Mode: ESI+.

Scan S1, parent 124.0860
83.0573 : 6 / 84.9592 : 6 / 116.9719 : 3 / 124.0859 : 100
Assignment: Composition C6H10N3+; not identified further. This scan alone may not settle the call. RT 9.0 min.

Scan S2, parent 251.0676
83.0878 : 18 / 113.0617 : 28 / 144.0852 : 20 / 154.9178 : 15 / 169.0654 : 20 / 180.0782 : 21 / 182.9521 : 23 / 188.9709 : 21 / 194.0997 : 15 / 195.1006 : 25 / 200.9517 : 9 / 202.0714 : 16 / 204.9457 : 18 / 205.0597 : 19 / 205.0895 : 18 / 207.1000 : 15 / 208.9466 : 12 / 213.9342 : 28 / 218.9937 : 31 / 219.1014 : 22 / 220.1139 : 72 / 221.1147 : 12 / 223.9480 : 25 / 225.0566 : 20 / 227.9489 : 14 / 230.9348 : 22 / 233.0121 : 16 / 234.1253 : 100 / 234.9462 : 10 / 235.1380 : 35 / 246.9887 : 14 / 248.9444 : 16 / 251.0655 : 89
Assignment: Composition C14H12NaO3+; not identified further. Another ion of the same compound would help confirm this. RT 9.0 min.

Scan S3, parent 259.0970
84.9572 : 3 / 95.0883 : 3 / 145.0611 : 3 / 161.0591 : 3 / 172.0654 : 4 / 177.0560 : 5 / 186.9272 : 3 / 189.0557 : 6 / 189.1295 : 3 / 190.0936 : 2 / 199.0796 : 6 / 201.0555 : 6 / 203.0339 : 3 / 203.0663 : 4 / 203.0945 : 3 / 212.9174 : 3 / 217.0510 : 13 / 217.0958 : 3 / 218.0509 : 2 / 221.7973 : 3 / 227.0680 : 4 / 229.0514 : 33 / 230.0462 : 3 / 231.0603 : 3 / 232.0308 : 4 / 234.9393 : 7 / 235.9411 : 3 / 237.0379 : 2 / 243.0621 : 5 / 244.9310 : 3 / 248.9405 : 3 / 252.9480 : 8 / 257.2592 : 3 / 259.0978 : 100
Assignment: C15H15O4+; most likely C15H14O4 as [M+H]+. No structure assigned. RT 9.0 min.

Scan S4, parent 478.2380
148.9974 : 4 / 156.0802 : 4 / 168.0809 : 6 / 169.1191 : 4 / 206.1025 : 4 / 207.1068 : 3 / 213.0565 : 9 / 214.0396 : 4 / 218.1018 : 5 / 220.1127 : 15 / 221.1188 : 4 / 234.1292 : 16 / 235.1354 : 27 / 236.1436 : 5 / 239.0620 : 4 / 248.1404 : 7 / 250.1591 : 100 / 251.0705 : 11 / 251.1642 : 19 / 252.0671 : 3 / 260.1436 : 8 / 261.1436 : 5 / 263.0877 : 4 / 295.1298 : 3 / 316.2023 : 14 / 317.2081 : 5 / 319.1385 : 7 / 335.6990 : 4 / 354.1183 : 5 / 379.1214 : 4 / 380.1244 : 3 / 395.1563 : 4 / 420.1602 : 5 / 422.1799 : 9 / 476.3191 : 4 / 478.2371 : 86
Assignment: Reads as siloxane background ion. This scan alone may not settle the call. RT 9.1 min.

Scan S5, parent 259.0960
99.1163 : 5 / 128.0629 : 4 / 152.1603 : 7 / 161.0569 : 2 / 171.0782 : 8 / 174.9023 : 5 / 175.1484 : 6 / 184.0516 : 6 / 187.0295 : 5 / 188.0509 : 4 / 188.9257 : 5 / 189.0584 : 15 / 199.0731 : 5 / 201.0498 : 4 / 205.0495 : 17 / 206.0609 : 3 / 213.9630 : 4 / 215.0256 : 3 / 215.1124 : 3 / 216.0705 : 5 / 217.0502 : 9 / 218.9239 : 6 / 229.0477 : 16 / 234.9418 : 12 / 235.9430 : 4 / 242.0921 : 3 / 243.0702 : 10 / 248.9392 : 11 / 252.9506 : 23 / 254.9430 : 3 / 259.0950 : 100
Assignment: Best ion formula, uncertain: C15H15O4+. RT 9.1 min.

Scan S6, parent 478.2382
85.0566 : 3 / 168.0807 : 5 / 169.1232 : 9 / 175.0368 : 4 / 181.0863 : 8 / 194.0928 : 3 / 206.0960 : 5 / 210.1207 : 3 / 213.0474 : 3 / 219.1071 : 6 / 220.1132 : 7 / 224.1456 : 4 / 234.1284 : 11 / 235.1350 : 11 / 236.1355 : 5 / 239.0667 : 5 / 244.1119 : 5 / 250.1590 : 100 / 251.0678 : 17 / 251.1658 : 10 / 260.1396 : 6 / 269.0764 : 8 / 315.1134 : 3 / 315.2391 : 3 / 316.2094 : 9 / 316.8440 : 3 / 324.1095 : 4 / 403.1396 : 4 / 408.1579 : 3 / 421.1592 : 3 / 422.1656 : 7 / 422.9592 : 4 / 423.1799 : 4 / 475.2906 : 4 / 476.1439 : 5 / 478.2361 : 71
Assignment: Reads as siloxane background ion. This scan alone may not settle the call. RT 9.1 min.

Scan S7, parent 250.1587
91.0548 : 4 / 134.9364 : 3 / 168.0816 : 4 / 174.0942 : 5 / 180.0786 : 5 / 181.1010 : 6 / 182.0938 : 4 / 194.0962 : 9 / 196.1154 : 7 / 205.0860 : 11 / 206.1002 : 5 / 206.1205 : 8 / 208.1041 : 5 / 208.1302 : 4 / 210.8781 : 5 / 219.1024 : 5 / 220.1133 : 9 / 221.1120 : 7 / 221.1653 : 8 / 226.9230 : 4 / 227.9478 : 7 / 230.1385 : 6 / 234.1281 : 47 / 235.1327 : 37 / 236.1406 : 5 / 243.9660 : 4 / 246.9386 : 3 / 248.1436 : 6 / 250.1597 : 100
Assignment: C18H20N+; most likely C18H19N as [M+H]+. No structure assigned. RT 9.1 min.
Peak formulas, by exact mass: m/z 250.1597 precursor; m/z 236.1406 C17H18N+ (loss of CH2); m/z 234.1281 C17H16N+ (loss of CH4); m/z 194.0962 C14H12N+ (loss of C4H8); m/z 181.1010 C14H13+ (loss of C4H7N); m/z 180.0786 C13H10N+ (loss of C5H10); m/z 91.0548 C7H7+

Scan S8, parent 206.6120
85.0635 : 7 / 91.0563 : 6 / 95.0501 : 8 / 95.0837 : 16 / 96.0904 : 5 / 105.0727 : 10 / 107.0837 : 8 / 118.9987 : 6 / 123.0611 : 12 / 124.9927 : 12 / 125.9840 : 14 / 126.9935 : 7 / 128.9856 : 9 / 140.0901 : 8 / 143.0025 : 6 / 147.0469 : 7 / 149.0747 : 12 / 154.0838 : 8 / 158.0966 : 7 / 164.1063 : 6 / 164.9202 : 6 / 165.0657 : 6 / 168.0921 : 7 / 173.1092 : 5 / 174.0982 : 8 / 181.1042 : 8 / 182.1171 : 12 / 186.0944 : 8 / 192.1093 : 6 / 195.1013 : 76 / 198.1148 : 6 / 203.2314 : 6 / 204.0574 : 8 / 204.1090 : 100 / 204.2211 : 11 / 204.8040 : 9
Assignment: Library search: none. No formula scored well. RT 9.1 min.

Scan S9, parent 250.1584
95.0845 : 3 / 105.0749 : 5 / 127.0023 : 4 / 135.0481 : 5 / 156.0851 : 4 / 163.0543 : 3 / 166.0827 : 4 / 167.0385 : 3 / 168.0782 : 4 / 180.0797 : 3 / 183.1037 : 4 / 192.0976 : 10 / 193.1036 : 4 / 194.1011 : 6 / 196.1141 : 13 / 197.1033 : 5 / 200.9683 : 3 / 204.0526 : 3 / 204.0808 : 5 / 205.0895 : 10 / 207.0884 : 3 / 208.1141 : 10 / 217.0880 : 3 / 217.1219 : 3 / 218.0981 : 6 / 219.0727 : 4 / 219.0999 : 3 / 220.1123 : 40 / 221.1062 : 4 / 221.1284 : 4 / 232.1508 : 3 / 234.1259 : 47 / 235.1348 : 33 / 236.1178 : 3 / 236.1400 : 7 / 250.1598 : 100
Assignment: C18H20N+; most likely C18H19N as [M+H]+. No structure assigned. This scan alone may not settle the call. RT 9.2 min.
Peak formulas, by exact mass: m/z 250.1598 precursor; m/z 234.1259 C17H16N+ (loss of CH4); m/z 220.1123 C16H14N+ (loss of C2H6); m/z 180.0797 C13H10N+ (loss of C5H10); m/z 163.0543 C13H7+ (loss of C5H13N); m/z 95.0845 C7H11+

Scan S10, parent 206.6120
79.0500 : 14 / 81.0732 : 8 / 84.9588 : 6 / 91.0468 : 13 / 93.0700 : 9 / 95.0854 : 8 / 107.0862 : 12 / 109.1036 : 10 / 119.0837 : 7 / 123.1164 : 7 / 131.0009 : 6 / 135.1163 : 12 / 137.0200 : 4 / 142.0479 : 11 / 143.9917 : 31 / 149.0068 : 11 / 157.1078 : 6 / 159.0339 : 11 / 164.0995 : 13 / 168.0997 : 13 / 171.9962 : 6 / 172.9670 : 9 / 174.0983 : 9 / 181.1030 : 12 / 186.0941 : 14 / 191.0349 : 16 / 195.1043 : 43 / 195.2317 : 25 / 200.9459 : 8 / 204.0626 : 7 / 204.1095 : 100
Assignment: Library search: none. No formula scored well. RT 9.2 min.

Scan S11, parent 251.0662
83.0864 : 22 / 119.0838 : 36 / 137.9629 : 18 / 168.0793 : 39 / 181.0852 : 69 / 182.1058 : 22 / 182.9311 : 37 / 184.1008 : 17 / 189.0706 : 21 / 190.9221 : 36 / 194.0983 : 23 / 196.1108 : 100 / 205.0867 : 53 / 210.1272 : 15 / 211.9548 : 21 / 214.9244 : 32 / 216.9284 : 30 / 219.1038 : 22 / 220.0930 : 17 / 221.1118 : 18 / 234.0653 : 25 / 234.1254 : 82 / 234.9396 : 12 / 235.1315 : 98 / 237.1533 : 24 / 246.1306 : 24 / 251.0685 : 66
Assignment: Best ion formula, uncertain: C14H12NaO3+. Another ion of the same compound would help confirm this. Much of the strong signal is not assigned to this ion. RT 9.2 min.

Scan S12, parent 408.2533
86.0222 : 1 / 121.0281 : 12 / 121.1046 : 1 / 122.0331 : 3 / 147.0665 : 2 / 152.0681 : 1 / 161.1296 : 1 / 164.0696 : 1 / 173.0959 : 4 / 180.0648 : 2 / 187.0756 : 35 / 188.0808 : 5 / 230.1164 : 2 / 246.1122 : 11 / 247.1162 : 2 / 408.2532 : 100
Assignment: Best ion formula, uncertain: C26H34NO3+. This scan alone may not settle the call. RT 9.2 min.
Peak formulas, by exact mass: m/z 408.2532 precursor; m/z 246.1122 C14H16NO3+; m/z 230.1164 C14H16NO2+; m/z 187.0756 C12H11O2+; m/z 180.0648 C9H10NO3+; m/z 173.0959 C12H13O+; m/z 121.0281 C7H5O2+

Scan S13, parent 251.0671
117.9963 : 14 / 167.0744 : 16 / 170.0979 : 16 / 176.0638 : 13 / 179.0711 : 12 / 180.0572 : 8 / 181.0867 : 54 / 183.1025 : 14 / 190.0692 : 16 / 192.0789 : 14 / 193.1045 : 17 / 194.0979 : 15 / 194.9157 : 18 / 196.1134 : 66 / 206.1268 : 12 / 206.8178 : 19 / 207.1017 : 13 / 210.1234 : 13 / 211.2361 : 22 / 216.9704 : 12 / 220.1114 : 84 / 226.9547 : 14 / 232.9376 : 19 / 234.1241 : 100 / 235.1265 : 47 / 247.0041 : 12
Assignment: Composition C14H12NaO3+; not identified further. Another ion of the same compound would help confirm this. Much of the strong signal is not assigned to this ion. RT 9.2 min.

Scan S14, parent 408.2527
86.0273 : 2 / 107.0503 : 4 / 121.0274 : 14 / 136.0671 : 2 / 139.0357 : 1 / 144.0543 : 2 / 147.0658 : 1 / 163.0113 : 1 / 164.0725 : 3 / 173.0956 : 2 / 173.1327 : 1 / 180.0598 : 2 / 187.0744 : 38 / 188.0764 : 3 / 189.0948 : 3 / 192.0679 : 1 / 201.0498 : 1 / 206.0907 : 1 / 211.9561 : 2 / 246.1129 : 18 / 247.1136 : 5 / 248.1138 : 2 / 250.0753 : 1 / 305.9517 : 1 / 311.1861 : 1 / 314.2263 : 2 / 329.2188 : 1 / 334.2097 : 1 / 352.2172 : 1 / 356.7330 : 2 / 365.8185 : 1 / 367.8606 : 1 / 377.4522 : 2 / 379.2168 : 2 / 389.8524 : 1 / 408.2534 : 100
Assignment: Best ion formula, uncertain: C26H34NO3+. This scan alone may not settle the call. RT 9.2 min.
Peak formulas, by exact mass: m/z 408.2534 precursor; m/z 246.1129 C14H16NO3+; m/z 187.0744 C12H11O2+; m/z 173.0956 C12H13O+; m/z 121.0274 C7H5O2+

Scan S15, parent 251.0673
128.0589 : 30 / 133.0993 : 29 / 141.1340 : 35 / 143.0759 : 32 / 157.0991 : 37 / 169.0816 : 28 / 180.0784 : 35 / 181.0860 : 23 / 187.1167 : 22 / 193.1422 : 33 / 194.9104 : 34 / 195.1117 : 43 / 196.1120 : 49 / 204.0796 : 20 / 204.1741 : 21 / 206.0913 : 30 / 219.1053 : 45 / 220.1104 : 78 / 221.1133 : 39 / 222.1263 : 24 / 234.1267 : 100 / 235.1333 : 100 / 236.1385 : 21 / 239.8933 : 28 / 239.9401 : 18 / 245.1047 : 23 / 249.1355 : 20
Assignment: Best ion formula, uncertain: C14H12NaO3+. Another ion of the same compound would help confirm this. RT 9.3 min.

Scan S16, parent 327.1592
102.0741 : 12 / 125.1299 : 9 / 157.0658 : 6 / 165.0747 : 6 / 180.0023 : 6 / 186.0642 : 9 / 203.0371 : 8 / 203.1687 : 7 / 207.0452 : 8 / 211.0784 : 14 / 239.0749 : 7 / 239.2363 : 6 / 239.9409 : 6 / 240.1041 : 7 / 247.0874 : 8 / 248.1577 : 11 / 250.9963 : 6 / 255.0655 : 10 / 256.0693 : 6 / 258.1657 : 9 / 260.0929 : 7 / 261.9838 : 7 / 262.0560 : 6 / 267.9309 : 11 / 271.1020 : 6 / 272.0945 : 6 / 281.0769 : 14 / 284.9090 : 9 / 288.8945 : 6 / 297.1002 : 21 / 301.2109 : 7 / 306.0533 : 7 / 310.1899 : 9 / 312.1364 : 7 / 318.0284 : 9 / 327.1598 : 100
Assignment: Best ion formula, uncertain: C20H23O4+. RT 9.3 min.

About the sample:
Organism or sample type: Citrus sinensis
Instrument: maXis 4G
Preparation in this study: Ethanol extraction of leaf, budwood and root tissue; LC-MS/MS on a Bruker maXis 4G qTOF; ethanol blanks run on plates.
Sample metadata: genotype: rootstock 897 (Cleo x Flying Dragon Trifoliate); strain: Ruby Red scion; disease rating: 4.5; material: Roots; health: Sick; setting: orchard grove; extract: ethanol
Data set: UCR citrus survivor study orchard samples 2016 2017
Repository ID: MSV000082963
